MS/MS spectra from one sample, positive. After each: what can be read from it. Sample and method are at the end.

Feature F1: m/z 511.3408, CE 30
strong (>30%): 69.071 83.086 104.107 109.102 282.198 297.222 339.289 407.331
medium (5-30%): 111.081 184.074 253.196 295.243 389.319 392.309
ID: Small ions: 111.081 C7H11O+, 109.102 C8H13+, 104.107 C5H14NO+, 83.086 C6H11+, 69.071 C5H9+. Commonly read as 104.107 (choline), though other structures fit. No confident formula. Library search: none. Retention 756 s.

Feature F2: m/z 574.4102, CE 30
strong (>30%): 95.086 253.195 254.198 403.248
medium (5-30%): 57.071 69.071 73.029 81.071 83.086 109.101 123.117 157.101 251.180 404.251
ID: Small ions: 157.101 C12H13+, 123.117 C9H15+, 109.101 C8H13+, 95.086 C7H11+, 83.086 C6H11+, 81.071 C6H9+, 73.029 C3H5O2+, 69.071 C5H9+. No confident formula. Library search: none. Retention 756 s.

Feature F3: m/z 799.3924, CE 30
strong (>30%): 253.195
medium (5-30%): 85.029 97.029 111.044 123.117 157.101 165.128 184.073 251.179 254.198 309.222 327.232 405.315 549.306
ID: Small ions: 165.128 C11H17O+, 157.101 C12H13+, 123.117 C9H15+, 111.044 C6H7O2+, 97.029 C5H5O2+, 85.029 C4H5O2+. No confident formula. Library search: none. Retention 758 s.

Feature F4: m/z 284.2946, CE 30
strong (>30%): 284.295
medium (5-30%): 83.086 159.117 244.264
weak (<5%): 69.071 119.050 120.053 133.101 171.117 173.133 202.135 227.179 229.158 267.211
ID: Tentative composition C18H38NO+. Retention 755 s.

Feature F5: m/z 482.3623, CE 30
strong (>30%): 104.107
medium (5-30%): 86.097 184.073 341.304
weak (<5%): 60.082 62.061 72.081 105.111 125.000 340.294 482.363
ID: Likely the lipid LPC O-16:0 (C24H52NO6P, [M+H]+). Confidence 0.83. Retention 743 s.
Fragment ions: 482.363: C24H53NO6P+ precursor; 184.073: C5H15NO4P+; 104.107: C5H14NO+; 86.097: C5H12N+

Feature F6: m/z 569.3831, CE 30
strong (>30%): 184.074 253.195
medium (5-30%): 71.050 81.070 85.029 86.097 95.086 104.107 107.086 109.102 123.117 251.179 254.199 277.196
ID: Small ions: 123.117 C9H15+, 109.102 C8H13+, 107.086 C8H11+, 104.107 C5H14NO+, 95.086 C7H11+, 86.097 C5H12N+, 85.029 C4H5O2+, 81.070 C6H9+, 71.050 C4H7O+. Commonly read as 104.107 (choline), though other structures fit. No confident formula. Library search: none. Retention 757 s.

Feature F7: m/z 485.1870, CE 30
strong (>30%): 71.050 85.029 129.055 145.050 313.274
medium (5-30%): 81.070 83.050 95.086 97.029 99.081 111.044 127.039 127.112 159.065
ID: Small ions: 159.065 C7H11O4+, 145.050 C6H9O4+, 129.055 C6H9O3+, 127.112 C8H15O+, 127.039 C6H7O3+, 111.044 C6H7O2+, 99.081 C6H11O+, 97.029 C5H5O2+, 95.086 C7H11+, 85.029 C4H5O2+, 83.050 C5H7O+, 81.070 C6H9+, 71.050 C4H7O+. No confident formula. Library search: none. Retention 758 s.

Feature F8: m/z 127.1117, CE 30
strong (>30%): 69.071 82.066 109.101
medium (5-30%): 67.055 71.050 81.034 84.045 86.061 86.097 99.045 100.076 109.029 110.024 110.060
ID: Neutral losses: H2O to 109.101. Small ions: 109.101 C8H13+, 86.097 C5H12N+, 82.066 C5H8N+, 71.050 C4H7O+, 69.071 C5H9+, 67.055 C5H7+. No confident formula. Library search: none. The spectrum may be mixed. Retention 746 s.

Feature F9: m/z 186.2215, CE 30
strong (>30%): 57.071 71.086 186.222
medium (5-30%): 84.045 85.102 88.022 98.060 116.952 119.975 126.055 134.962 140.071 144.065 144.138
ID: The ion is C12H28N+. Retention 743 s.

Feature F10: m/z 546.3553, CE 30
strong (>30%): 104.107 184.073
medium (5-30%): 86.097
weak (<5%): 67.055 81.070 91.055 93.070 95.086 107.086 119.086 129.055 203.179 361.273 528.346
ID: A weak lead: LPC 20:3, C28H52NO7P, [M+H]+. Confidence 0.60. Retention 749 s.
Fragment ions: 361.273: C23H37O3+; 184.073: C5H15NO4P+; 119.086: C9H11+; 104.107: C5H14NO+; 95.086: C7H11+; 93.070: C7H9+; 91.055: C7H7+; 86.097: C5H12N+; 81.070: C6H9+; 67.055: C5H7+

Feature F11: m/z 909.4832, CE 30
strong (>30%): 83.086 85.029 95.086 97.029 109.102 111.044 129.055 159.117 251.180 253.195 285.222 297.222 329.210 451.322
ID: Tentative composition C47H73O17+. Confidence 0.61. Retention 742 s.
Fragment ions: 451.322: C30H43O3+; 297.222: C21H29O+; 285.222: C20H29O+; 253.195: C19H25+; 251.180: C19H23+; 159.117: C12H15+; 129.055: C6H9O3+; 111.044: C6H7O2+; 109.102: C8H13+; 97.029: C5H5O2+; 95.086: C7H11+; 85.029: C4H5O2+; 83.086: C6H11+

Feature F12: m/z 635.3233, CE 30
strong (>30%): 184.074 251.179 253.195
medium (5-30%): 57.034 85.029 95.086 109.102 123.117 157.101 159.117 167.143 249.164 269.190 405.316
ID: Small ions: 167.143 C11H19O+, 159.117 C12H15+, 157.101 C12H13+, 123.117 C9H15+, 109.102 C8H13+, 95.086 C7H11+, 85.029 C4H5O2+. Tentative formulas, best first: C36H48N2O6P+, score 0.09. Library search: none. Retention 757 s.

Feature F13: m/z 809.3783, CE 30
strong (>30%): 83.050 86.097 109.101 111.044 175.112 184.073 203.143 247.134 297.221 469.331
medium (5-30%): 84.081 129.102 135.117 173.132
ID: Small ions: 173.132 C13H17+, 135.117 C10H15+, 129.102 C6H13N2O+, 111.044 C6H7O2+, 109.101 C8H13+, 86.097 C5H12N+, 84.081 C5H10N+, 83.050 C5H7O+. Commonly read as 84.081 (lysine or pipecolate immonium), though other structures fit. No confident formula. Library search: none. Retention 736 s.

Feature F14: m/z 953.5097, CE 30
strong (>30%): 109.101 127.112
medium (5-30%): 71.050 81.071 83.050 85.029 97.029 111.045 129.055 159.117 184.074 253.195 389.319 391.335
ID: Tentative composition C49H77O18+. Confidence 0.73. Retention 747 s.
Fragment ions: 253.195: C19H25+; 184.074: C9H12O4+•; 159.117: C12H15+; 129.055: C6H9O3+; 127.112: C8H15O+; 111.045: C6H7O2+; 109.101: C8H13+; 97.029: C5H5O2+; 85.029: C4H5O2+; 83.050: C5H7O+; 81.071: C6H9+; 71.050: C4H7O+

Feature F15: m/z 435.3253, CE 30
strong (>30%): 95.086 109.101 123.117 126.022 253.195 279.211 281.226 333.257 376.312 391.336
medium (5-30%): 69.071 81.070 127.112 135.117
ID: Tentative composition C30H43O2+. Confidence 0.59. Retention 746 s.
Fragment ions: 391.336: C29H43+ (loss of CO2); 376.312: C28H40+•; 281.226: C21H29+; 279.211: C21H27+; 253.195: C19H25+; 135.117: C10H15+; 127.112: C8H15O+; 123.117: C9H15+; 109.101: C8H13+; 95.086: C7H11+; 81.070: C6H9+; 69.071: C5H9+

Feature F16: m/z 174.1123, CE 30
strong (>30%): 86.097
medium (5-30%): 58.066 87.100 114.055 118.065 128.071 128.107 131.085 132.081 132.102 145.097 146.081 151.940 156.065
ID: Tentative composition C8H16NO3+. The call may need more than this one scan. Confidence 0.82. The spectrum may be mixed. Retention 737 s.
Fragment ions: 146.081: C6H12NO3+ (loss of C2H4); 132.102: C6H14NO2+ (loss of C2H2O); 128.107: C7H14NO+ (loss of CH2O2); 128.071: C6H10NO2+ (loss of C2H6O); 114.055: C5H8NO2+ (loss of C3H8O); 86.097: C5H12N+ (loss of C3H4O3); 58.066: C3H8N+
Ranked candidates for C8H15NO3 [M+H]+: N-acetyl-l-leucine, CC(=O)NC(CC(C)C)C(=O)O: 41%; N-Acetyl-allo-isoleucine, CCC(C)C(NC(C)=O)C(=O)O: 4%; something else: 55%

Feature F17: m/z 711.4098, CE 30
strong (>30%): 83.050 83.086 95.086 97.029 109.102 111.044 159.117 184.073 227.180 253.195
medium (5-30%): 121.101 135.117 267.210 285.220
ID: Small ions: 159.117 C12H15+, 135.117 C10H15+, 121.101 C9H13+, 111.044 C6H7O2+, 109.102 C8H13+, 97.029 C5H5O2+, 95.086 C7H11+, 83.086 C6H11+, 83.050 C5H7O+. No confident formula. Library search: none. Retention 742 s.

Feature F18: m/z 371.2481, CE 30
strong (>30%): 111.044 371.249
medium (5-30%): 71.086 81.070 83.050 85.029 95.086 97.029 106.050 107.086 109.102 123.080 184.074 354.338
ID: Small ions: 111.044 C6H7O2+, 109.102 C8H13+, 107.086 C8H11+, 106.050 C3H8NO3+, 97.029 C5H5O2+, 95.086 C7H11+, 85.029 C4H5O2+, 83.050 C5H7O+, 81.070 C6H9+, 71.086 C5H11+. No confident formula. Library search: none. Retention 754 s.

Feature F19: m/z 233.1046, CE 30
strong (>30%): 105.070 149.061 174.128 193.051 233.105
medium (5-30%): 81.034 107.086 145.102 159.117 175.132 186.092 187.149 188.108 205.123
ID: Small ions: 159.117 C12H15+, 107.086 C8H11+, 105.070 C8H9+, 81.034 C5H5O+. No confident formula. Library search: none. Retention 751 s.

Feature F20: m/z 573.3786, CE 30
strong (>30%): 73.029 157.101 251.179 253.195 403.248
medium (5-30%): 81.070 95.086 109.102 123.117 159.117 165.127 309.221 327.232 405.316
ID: Tentative composition C34H53O7+. Confidence 0.63. Retention 741 s.
Fragment ions: 405.316: C29H41O+; 403.248: C24H35O5+; 327.232: C22H31O2+; 309.221: C22H29O+; 253.195: C19H25+; 251.179: C19H23+; 165.127: C11H17O+; 159.117: C12H15+; 157.101: C12H13+; 123.117: C9H15+; 109.102: C8H13+; 95.086: C7H11+; 81.070: C6H9+; 73.029: C3H5O2+

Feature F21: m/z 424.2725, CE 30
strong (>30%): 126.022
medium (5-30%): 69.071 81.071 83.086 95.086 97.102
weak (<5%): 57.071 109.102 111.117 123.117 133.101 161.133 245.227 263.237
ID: Small ions: 97.102 C7H13+, 95.086 C7H11+, 83.086 C6H11+, 81.071 C6H9+, 69.071 C5H9+. Tentative formulas, best first: C20H42NO6S+, score 0.31. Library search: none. Retention 752 s.

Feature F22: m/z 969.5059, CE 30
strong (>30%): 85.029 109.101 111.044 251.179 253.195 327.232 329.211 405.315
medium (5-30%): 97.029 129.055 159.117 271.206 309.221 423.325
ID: Small ions: 159.117 C12H15+, 129.055 C6H9O3+, 111.044 C6H7O2+, 109.101 C8H13+, 97.029 C5H5O2+, 85.029 C4H5O2+. No confident formula. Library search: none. Retention 740 s.

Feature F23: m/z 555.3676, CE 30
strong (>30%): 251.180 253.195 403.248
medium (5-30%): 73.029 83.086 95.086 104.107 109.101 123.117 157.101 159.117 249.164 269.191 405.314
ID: Tentative composition C34H51O6+. Confidence 0.83. Retention 742 s.
Fragment ions: 403.248: C24H35O5+; 269.191: C19H25O+; 253.195: C19H25+; 251.180: C19H23+; 249.164: C19H21+; 159.117: C12H15+; 157.101: C12H13+; 123.117: C9H15+; 109.101: C8H13+; 95.086: C7H11+; 83.086: C6H11+; 73.029: C3H5O2+

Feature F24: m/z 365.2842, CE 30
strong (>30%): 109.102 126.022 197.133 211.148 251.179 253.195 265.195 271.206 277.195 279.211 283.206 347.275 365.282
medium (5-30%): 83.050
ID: Neutral losses: H2O to 347.275. Small ions: 109.102 C8H13+, 83.050 C5H7O+. No confident formula. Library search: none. Retention 758 s.

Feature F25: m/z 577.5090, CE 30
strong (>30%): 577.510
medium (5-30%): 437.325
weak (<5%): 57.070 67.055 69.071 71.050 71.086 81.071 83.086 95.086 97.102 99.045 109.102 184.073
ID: Small ions: 109.102 C8H13+, 99.045 C5H7O2+, 97.102 C7H13+, 95.086 C7H11+, 83.086 C6H11+, 81.071 C6H9+, 71.086 C5H11+, 71.050 C4H7O+, 69.071 C5H9+, 67.055 C5H7+, 57.070 C4H9+. No confident formula. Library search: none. Retention 738 s.

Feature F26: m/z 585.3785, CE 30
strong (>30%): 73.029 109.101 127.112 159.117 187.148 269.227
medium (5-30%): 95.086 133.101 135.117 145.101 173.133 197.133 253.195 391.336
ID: Tentative composition C35H53O7+. Confidence 0.78. Retention 744 s.
Fragment ions: 391.336: C29H43+; 269.227: C20H29+; 253.195: C19H25+; 197.133: C15H17+; 187.148: C14H19+; 173.133: C13H17+; 159.117: C12H15+; 145.101: C11H13+; 135.117: C10H15+; 133.101: C10H13+; 127.112: C8H15O+; 109.101: C8H13+; 95.086: C7H11+; 73.029: C3H5O2+

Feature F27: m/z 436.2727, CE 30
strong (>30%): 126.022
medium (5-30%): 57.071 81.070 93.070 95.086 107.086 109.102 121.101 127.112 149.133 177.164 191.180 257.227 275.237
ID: Tentative formulas, best first: C21H42NO6S+, score 0.76. Assuming C21H42NO6S+: peaks explained: 275.237 C19H31O+, 257.227 C19H29+, 191.180 C14H23+, 177.164 C13H21+, 149.133 C11H17+, 127.112 C8H15O+, 126.022 C2H8NO3S+, 121.101 C9H13+, 109.102 C8H13+, 107.086 C8H11+, 95.086 C7H11+, 93.070 C7H9+, 81.070 C6H9+, 57.071 C4H9+. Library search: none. Retention 756 s.

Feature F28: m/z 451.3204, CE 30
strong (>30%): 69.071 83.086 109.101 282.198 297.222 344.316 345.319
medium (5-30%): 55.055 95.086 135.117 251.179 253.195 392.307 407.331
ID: The ion is C30H43O3+. Another ion of the same compound would help confirm this. Confidence 0.94. Retention 741 s.
Fragment ions: 407.331: C29H43O+ (loss of CO2); 392.307: C28H40O+•; 297.222: C21H29O+; 282.198: C20H26O+•; 253.195: C19H25+; 251.179: C19H23+; 135.117: C10H15+; 109.101: C8H13+; 95.086: C7H11+; 83.086: C6H11+; 69.071: C5H9+; 55.055: C4H7+

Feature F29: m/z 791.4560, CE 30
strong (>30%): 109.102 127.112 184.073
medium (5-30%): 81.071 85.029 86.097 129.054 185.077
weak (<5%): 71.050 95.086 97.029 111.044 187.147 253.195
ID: Small ions: 127.112 C8H15O+, 109.102 C8H13+, 86.097 C5H12N+, 85.029 C4H5O2+. No confident formula. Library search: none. Retention 747 s.

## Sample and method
Source: Mus musculus
Acquired on: Thermo Q Exactive Orbitrap
Study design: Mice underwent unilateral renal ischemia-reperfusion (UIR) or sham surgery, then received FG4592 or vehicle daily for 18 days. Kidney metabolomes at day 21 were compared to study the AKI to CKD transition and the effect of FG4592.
Sample: material: kidney; method: positive mode; treatment: sham surgery; time: day 21 after surgery; strain: C57BL/6
Dataset: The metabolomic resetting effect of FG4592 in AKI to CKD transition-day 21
